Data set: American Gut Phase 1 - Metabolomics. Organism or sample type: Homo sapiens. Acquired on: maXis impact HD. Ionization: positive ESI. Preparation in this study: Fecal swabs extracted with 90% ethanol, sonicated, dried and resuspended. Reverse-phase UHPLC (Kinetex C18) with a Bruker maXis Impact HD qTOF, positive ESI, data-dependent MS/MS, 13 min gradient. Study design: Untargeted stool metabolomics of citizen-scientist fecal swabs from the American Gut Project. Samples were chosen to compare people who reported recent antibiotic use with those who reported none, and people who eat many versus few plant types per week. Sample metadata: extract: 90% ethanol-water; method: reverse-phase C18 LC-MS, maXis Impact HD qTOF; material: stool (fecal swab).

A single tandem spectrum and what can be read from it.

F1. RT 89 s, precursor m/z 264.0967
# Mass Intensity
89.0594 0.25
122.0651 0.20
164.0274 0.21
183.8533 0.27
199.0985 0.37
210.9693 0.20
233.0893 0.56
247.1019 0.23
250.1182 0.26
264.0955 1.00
By mass alone: 89.0594 C4H9O2+.
